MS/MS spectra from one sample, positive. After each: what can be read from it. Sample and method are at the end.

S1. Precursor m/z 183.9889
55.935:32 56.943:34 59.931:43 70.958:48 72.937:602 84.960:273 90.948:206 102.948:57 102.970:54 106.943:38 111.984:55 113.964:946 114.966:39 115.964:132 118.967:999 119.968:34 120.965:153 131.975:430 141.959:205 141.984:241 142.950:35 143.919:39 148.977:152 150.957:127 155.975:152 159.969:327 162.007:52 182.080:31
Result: Reads as inorganic or metal-containing ion. RT 725 s.

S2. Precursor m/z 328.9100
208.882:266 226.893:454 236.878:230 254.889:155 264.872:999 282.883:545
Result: Reads as inorganic or metal-containing ion. RT 727 s.

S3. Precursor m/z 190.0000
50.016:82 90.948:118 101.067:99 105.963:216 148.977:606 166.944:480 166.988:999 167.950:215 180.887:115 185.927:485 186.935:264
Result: Reads as inorganic or metal-containing ion. RT 727 s.

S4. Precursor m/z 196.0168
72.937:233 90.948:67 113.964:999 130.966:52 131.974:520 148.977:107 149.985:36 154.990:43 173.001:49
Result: Reads as inorganic or metal-containing ion. RT 728 s.

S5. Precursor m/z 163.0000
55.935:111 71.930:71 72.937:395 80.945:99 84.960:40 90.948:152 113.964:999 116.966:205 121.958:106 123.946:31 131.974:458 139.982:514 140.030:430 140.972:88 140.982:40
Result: Reads as inorganic or metal-containing ion. RT 732 s.

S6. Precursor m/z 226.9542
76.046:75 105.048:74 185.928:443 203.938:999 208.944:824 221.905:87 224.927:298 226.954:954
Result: Reads as inorganic or metal-containing ion. RT 734 s.

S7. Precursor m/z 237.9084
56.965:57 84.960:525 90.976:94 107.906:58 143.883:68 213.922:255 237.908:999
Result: Reads as inorganic or metal-containing ion. This scan alone may not settle the call. RT 741 s.

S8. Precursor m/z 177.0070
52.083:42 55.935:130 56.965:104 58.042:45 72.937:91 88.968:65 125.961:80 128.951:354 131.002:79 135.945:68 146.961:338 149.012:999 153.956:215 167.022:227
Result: Reads as metal adduct ion. RT 750 s.

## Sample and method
Sample origin: Rattus
MS platform: Q Exactive
Preparation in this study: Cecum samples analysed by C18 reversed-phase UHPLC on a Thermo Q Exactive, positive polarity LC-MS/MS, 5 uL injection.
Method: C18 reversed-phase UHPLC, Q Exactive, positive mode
Material: cecum
Dataset: SEED - Rat Cecum
Accession: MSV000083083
